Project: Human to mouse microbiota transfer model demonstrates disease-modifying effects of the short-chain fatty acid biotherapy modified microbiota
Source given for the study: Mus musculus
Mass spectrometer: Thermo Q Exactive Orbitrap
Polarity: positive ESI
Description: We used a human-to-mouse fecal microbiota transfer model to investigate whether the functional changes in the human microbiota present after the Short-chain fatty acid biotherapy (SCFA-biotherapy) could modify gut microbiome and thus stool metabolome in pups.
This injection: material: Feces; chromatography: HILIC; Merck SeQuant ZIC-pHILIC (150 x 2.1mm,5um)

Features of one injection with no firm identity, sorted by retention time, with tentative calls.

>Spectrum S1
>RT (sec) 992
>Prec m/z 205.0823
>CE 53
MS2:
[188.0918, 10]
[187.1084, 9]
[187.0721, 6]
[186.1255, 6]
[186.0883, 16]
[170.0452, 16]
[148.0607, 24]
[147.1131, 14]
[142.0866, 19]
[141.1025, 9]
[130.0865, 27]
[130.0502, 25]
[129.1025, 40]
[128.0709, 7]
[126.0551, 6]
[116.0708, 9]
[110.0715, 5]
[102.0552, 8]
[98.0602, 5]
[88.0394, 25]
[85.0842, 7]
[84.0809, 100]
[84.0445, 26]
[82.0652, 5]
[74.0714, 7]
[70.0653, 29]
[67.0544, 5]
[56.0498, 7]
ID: [M+H]+ of C7H12N2O5; a weak lead is glycyl-glutamate, NCC(=O)NC(CCC(=O)O)C(=O)O or something close to it. Class: Carboxylic acids and derivatives. (p = 0.61) The spectrum may be mixed.
Peaks:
56.0498: C3H6N+ loss of C4H7NO5
67.0544: C5H7+ loss of C2H6N2O5
70.0653: C4H8N+ loss of C3H5NO5
82.0652: C5H8N+ loss of C2H5NO5
84.0445: C4H6NO+ loss of C3H7NO4
84.0809: C5H10N+ loss of C2H3NO5
88.0394: C3H6NO2+ loss of C4H7NO3
98.0602: C5H8NO+ loss of C2H5NO4
102.0552: C4H8NO2+ loss of C3H5NO3
116.0708: C5H10NO2+ loss of C2H3NO3
126.0551: C6H8NO2+ loss of CH5NO3
128.0709: C6H10NO2+ loss of CH3NO3
130.0502: C5H8NO3+ loss of C2H5NO2
130.0865: C6H12NO2+ loss of CHNO3
148.0607: C5H10NO4+ loss of C2H3NO
170.0452: C7H8NO4+ loss of H2O + NH3
187.0721: C7H11N2O4+ loss of H2O
Candidates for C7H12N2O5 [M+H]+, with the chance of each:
0.61 glycyl-glutamate, NCC(=O)NC(CCC(=O)O)C(=O)O
0.39 not listed

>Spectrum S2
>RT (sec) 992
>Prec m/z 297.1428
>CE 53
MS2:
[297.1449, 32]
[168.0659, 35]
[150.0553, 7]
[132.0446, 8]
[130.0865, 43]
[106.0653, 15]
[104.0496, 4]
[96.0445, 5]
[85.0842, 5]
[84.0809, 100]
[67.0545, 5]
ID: Tentative composition C14H21N2O5+. (p = 0.69).
Peaks:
67.0545: C5H7+
84.0809: C5H10N+
96.0445: C5H6NO+
104.0496: C7H6N+ loss of C7H15NO5
106.0653: C7H8N+ loss of C7H13NO5
130.0865: C6H12NO2+ loss of C8H9NO3
132.0446: C8H6NO+ loss of C6H15NO4
150.0553: C8H8NO2+ loss of C6H13NO3
168.0659: C8H10NO3+ loss of C6H11NO2
297.1449: C14H21N2O5+ precursor

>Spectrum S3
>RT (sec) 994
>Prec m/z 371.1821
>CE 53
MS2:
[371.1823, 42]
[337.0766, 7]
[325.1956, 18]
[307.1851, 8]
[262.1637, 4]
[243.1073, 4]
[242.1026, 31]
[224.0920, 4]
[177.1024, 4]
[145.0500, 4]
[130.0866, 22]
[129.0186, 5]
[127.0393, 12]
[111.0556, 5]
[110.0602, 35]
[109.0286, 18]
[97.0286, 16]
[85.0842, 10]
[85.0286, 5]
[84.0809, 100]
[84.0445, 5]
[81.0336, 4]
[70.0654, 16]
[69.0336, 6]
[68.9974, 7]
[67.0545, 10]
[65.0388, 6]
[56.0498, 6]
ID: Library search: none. Formula candidates: C17H27N2O7+, score 0.68. If C17H27N2O7+: main product ions: 242.1026 C11H16NO5+, 224.0920 C11H14NO4+, 177.1024 C10H13N2O+, 145.0500 C6H9O4+, 130.0866 C6H12NO2+, 129.0186 C5H5O4+, 127.0393 C6H7O3+, 111.0556 C5H7N2O+, 110.0602 C6H8NO+, 109.0286 C6H5O2+, 97.0286 C5H5O2+, 85.0286 C4H5O2+, 84.0809 C5H10N+, 84.0445 C4H6NO+, 81.0336 C5H5O+, 70.0654 C4H8N+, 69.0336 C4H5O+, 68.9974 C3HO2+, 67.0545 C5H7+, 65.0388 C5H5+, 56.0498 C3H6N+.

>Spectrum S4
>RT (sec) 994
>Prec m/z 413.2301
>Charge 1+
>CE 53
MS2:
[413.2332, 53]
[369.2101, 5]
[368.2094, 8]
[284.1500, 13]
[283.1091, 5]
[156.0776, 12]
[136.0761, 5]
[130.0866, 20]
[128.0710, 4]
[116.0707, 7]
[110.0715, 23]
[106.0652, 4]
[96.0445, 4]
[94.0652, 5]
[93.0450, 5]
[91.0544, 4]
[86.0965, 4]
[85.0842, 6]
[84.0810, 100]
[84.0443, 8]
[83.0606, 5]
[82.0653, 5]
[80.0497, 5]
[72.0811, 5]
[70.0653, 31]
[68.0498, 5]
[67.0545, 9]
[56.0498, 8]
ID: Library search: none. Formula candidates: C21H29N6O3+, score 0.43. By mass alone: 136.0761 C8H10NO+, 130.0866 C6H12NO2+, 116.0707 C5H10NO2+, 110.0715 C5H8N3+, 84.0810 C5H10N+, 84.0443 C4H6NO+, 83.0606 C4H7N2+, 82.0653 C5H8N+, 80.0497 C5H6N+, 72.0811 C4H10N+, 70.0653 C4H8N+, 68.0498 C4H6N+, 67.0545 C5H7+, 56.0498 C3H6N+. The spectrum may be mixed.

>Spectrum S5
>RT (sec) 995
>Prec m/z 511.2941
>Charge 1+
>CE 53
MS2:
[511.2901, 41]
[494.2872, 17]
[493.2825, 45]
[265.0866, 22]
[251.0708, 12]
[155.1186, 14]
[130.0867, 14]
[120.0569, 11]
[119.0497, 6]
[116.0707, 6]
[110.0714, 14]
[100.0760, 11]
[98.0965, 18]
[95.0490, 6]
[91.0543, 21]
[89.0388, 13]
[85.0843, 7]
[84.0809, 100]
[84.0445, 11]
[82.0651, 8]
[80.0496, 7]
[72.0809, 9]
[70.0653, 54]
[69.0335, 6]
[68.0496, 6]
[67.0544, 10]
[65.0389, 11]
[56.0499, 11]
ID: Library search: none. Formula candidates: C26H44N2O6P+, score 0.20. Mass differences fit H2O to 493.2825. By mass alone: 155.1186 C8H15N2O+, 130.0867 C6H12NO2+, 116.0707 C5H10NO2+, 110.0714 C5H8N3+, 100.0760 C5H10NO+, 98.0965 C6H12N+, 95.0490 C6H7O+, 91.0543 C7H7+, 89.0388 C7H5+, 84.0809 C5H10N+, 84.0445 C4H6NO+, 82.0651 C5H8N+, 80.0496 C5H6N+, 72.0809 C4H10N+, 70.0653 C4H8N+, 69.0335 C4H5O+, 68.0496 C4H6N+, 67.0544 C5H7+, 65.0389 C5H5+, 56.0499 C3H6N+.

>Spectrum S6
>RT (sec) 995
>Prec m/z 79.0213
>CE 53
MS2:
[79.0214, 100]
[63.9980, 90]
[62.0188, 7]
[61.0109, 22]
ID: [M+H]+ of C2H6OS: Dimethyl sulfoxide, C[S+](C)[O-]. (p = 0.90).
Peaks:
61.0109: C2H5S+ loss of H2O
79.0214: C2H7OS+ precursor
Candidates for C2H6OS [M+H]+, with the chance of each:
0.90 Dimethyl sulfoxide, C[S+](C)[O-]
0.10 not listed

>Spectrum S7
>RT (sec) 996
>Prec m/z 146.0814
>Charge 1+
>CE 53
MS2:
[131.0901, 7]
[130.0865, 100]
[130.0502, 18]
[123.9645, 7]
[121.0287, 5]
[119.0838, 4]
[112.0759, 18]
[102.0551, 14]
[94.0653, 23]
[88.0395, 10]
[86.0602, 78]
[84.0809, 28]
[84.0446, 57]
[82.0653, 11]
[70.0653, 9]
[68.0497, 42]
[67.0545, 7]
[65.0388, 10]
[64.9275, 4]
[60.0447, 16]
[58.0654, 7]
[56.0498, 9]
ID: C6H12NO3+; most likely C6H11NO3 as [M+H]+. No structure assigned. (p = 0.82).
Peaks:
56.0498: C3H6N+ loss of C3H6O3
58.0654: C3H8N+ loss of C3H4O3
60.0447: C2H6NO+ loss of C4H6O2
65.0388: C5H5+ loss of CH7NO3
67.0545: C5H7+ loss of CH5NO3
68.0497: C4H6N+ loss of C2H6O3
70.0653: C4H8N+ loss of C2H4O3
82.0653: C5H8N+ loss of CH2O2 + H2O
84.0446: C4H6NO+ loss of C2H6O2
84.0809: C5H10N+ loss of CH2O3
86.0602: C4H8NO+ loss of C2H4O2
88.0395: C3H6NO2+ loss of C3H6O
102.0551: C4H8NO2+ loss of C2H4O
130.0502: C5H8NO3+ loss of CH4

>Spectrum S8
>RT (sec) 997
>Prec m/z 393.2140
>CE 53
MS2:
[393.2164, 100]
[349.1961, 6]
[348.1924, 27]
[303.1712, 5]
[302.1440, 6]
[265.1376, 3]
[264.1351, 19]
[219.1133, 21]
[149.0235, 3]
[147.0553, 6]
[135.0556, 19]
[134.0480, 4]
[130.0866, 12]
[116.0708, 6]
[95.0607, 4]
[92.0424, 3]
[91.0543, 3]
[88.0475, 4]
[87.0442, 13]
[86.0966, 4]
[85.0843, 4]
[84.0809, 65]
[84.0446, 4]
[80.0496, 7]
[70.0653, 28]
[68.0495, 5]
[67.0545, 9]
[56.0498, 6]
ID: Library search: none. Formula candidates: C19H29N4O5+, score 0.61. If right, neutral C19H28N4O5, [M+H]+. If C19H29N4O5+: fragment formulas: 348.1924 C18H26N3O4+, 303.1712 C17H23N2O3+, 264.1351 C13H18N3O3+, 219.1133 C12H15N2O2+, 149.0235 C8H5O3+, 147.0553 C8H7N2O+, 135.0556 C7H7N2O+, 130.0866 C6H12NO2+, 116.0708 C5H10NO2+, 95.0607 C5H7N2+, 91.0543 C7H7+, 87.0442 C4H7O2+, 86.0966 C5H12N+, 84.0809 C5H10N+, 84.0446 C4H6NO+, 80.0496 C5H6N+, 70.0653 C4H8N+, 68.0495 C4H6N+, 67.0545 C5H7+, 56.0498 C3H6N+. Mass differences fit CH3NO to 348.1924.

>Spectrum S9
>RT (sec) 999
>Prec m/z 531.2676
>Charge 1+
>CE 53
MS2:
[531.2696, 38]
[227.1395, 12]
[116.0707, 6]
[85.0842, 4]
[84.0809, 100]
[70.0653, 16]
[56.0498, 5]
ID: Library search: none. Formula candidates: C23H39N4O10+, score 0.36; C26H40N2NaO8+, score 0.13. By mass alone: 116.0707 C5H10NO2+, 84.0809 C5H10N+, 70.0653 C4H8N+, 56.0498 C3H6N+.

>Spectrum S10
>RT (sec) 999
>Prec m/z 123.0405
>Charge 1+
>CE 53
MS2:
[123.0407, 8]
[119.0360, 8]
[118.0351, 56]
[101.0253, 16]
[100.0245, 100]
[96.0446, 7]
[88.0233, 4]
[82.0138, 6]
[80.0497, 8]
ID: Likely magnesium adduct ion: MgC4H7N2O+. (p = 0.90)

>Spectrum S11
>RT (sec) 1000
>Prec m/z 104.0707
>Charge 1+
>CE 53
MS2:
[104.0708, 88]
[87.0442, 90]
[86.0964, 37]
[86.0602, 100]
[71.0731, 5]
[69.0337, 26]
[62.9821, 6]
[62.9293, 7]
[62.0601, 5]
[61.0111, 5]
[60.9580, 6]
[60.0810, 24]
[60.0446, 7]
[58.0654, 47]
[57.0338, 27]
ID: [M+H]+ of C4H9NO2, probably gamma-Aminobutyric acid, NCCCC(=O)O. Class: Carboxylic acids and derivatives. (p = 0.80).
Peaks:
57.0338: C3H5O+ loss of CH5NO
58.0654: C3H8N+ loss of CH2O2
60.0446: C2H6NO+ loss of C2H4O
60.0810: C3H10N+ loss of CO2
62.0601: C2H8NO+ loss of C2H2O
69.0337: C4H5O+ loss of H2O + NH3
86.0602: C4H8NO+ loss of H2O
87.0442: C4H7O2+ loss of NH3
104.0708: C4H10NO2+ precursor
Candidates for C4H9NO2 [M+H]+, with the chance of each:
0.80 gamma-Aminobutyric acid, NCCCC(=O)O
0.20 not listed

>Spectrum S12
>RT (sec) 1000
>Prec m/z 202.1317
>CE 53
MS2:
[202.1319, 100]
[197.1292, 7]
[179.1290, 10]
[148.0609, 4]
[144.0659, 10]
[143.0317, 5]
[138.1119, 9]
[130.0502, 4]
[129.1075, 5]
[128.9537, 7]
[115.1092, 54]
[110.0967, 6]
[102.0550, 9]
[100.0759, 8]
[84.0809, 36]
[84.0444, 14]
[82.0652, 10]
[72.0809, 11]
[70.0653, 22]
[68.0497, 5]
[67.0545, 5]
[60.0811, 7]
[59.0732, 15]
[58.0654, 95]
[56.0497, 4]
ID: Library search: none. Formula: undetermined. By mass alone: 144.0659 C6H10NO3+, 110.0967 C7H12N+, 84.0809 C5H10N+, 82.0652 C5H8N+, 72.0809 C4H10N+, 70.0653 C4H8N+, 68.0497 C4H6N+, 60.0811 C3H10N+, 58.0654 C3H8N+.

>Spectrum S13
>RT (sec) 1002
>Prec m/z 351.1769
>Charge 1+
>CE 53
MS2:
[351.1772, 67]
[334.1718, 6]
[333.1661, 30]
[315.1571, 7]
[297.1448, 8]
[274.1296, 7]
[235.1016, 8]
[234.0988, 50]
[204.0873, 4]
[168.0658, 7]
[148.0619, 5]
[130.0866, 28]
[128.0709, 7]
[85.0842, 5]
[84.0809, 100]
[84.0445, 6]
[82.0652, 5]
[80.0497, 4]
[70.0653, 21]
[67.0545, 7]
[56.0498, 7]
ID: C14H27N2O8+; most likely C14H26N2O8 as [M+H]+. No structure assigned. (p = 0.77).
Peaks:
56.0498: C3H6N+
67.0545: C5H7+
70.0653: C4H8N+
80.0497: C5H6N+
82.0652: C5H8N+
84.0445: C4H6NO+
84.0809: C5H10N+
128.0709: C6H10NO2+
130.0866: C6H12NO2+
168.0658: C8H10NO3+ loss of C6H17NO5
204.0873: C8H14NO5+ loss of C6H13NO3
274.1296: C12H20NO6+ loss of C2H7NO2
297.1448: C14H21N2O5+ loss of 3 H2O
333.1661: C14H25N2O7+ loss of H2O
351.1772: C14H27N2O8+ precursor

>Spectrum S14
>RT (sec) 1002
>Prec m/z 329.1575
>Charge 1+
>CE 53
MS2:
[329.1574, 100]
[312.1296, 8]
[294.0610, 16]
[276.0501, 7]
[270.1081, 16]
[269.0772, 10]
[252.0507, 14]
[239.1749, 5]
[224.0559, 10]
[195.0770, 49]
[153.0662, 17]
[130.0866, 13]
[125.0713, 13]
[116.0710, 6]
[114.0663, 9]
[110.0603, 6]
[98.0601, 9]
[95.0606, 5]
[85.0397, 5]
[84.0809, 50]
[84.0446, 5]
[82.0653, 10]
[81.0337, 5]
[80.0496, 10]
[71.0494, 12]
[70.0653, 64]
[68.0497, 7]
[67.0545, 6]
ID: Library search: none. Formula: undetermined. By mass alone: 153.0662 C7H9N2O2+, 130.0866 C6H12NO2+, 125.0713 C6H9N2O+, 116.0710 C5H10NO2+, 114.0663 C4H8N3O+, 110.0603 C6H8NO+, 98.0601 C5H8NO+, 95.0606 C5H7N2+, 85.0397 C3H5N2O+, 84.0809 C5H10N+, 84.0446 C4H6NO+, 82.0653 C5H8N+, 81.0337 C5H5O+, 80.0496 C5H6N+, 71.0494 C4H7O+, 70.0653 C4H8N+, 68.0497 C4H6N+, 67.0545 C5H7+. The spectrum may be mixed.

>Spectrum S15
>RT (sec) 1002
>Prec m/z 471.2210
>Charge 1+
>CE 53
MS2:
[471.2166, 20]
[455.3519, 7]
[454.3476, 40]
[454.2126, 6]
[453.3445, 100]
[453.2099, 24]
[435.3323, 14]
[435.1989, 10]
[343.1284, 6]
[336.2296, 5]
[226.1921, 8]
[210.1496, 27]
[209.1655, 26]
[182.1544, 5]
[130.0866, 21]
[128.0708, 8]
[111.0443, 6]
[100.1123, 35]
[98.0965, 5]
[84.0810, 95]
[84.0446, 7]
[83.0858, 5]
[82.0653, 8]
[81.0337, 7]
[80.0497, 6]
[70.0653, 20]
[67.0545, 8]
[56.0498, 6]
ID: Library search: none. Formula: undetermined. Mass differences fit H2O to 453.2099. By mass alone: 130.0866 C6H12NO2+, 128.0708 C6H10NO2+, 111.0443 C6H7O2+, 100.1123 C6H14N+, 98.0965 C6H12N+, 84.0810 C5H10N+, 84.0446 C4H6NO+, 83.0858 C6H11+, 82.0653 C5H8N+, 81.0337 C5H5O+, 80.0497 C5H6N+, 70.0653 C4H8N+, 67.0545 C5H7+, 56.0498 C3H6N+.

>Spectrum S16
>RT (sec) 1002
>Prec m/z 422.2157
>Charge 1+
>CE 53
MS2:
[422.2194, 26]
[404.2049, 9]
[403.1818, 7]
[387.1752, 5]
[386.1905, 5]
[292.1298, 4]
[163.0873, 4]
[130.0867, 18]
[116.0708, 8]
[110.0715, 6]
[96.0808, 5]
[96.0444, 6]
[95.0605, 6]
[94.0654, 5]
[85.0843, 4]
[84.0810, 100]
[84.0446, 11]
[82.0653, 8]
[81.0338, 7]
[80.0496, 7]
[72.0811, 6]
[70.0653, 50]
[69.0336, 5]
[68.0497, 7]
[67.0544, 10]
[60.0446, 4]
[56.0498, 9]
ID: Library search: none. Formula candidates: C20H33NNaO7+, score 0.50; C26H32NO2S+, score 0.16. If right, neutral C20H33NO7, [M+Na]+. If C20H33NNaO7+: main product ions: 404.2049 C20H31NNaO6+, 130.0867 C6H12NO2+, 116.0708 C5H10NO2+, 96.0808 C6H10N+, 96.0444 C5H6NO+, 94.0654 C6H8N+, 84.0810 C5H10N+, 84.0446 C4H6NO+, 82.0653 C5H8N+, 81.0338 C5H5O+, 80.0496 C5H6N+, 72.0811 C4H10N+, 70.0653 C4H8N+, 69.0336 C4H5O+, 68.0497 C4H6N+, 67.0544 C5H7+, 60.0446 C2H6NO+, 56.0498 C3H6N+.

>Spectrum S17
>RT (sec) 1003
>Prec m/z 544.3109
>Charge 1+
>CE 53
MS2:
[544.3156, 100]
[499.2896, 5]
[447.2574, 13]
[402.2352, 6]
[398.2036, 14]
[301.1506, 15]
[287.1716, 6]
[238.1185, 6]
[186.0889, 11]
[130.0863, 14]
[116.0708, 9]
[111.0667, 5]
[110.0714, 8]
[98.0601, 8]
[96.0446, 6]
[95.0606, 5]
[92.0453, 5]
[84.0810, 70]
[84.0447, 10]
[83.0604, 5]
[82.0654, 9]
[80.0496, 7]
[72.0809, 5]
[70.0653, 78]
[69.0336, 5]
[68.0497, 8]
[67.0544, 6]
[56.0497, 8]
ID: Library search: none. Formula: undetermined. By mass alone: 130.0863 C6H12NO2+, 116.0708 C5H10NO2+, 111.0667 C4H7N4+, 110.0714 C5H8N3+, 98.0601 C5H8NO+, 96.0446 C5H6NO+, 95.0606 C5H7N2+, 84.0810 C5H10N+, 84.0447 C4H6NO+, 83.0604 C4H7N2+, 82.0654 C5H8N+, 80.0496 C5H6N+, 72.0809 C4H10N+, 70.0653 C4H8N+, 69.0336 C4H5O+, 68.0497 C4H6N+, 67.0544 C5H7+, 56.0497 C3H6N+.

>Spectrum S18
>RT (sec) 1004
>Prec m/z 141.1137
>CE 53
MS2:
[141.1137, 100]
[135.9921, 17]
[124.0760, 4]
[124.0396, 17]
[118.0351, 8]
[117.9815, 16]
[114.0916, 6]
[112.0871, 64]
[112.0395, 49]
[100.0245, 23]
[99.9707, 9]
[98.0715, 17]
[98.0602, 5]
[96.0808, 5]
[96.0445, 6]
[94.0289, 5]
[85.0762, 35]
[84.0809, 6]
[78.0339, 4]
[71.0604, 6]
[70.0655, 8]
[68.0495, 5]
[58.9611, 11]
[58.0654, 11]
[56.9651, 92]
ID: C6H13N4+; most likely C6H12N4 as [M+H]+. No structure assigned. The spectrum may be mixed.

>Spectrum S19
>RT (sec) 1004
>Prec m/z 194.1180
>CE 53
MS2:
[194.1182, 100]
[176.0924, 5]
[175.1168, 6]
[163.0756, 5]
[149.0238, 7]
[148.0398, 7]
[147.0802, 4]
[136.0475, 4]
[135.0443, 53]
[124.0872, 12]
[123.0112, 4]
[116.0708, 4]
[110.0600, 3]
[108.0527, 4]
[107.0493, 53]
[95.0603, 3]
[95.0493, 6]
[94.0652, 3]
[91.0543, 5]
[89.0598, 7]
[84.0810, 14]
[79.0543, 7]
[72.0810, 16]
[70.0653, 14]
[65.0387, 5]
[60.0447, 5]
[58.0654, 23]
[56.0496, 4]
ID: C11H16NO2+; most likely C11H15NO2 as [M+H]+. No structure assigned. (p = 0.85).
Peaks:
56.0496: C3H6N+ loss of C8H10O2
58.0654: C3H8N+ loss of C8H8O2
60.0447: C2H6NO+ loss of C9H10O
65.0387: C5H5+ loss of C6H11NO2
70.0653: C4H8N+ loss of C7H8O2
72.0810: C4H10N+ loss of C7H6O2
79.0543: C6H7+ loss of C5H9NO2
84.0810: C5H10N+ loss of C6H6O2
91.0543: C7H7+ loss of C4H9NO2
94.0652: C6H8N+ loss of C5H8O2
95.0493: C6H7O+ loss of C5H9NO
107.0493: C7H7O+ loss of C4H9NO
110.0600: C6H8NO+ loss of C5H8O
116.0708: C5H10NO2+ loss of C6H6
135.0443: C8H7O2+ loss of C3H9N
147.0802: C10H11O+ loss of CH5NO
163.0756: C10H11O2+ loss of CH5N
194.1182: C11H16NO2+ precursor
Candidates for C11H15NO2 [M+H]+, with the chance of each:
0.16 3,4-Methylenedioxy-N-methylamphetamine (MDMA), CNC(C)Cc1ccc2c(c1)OCO2
0.84 not listed
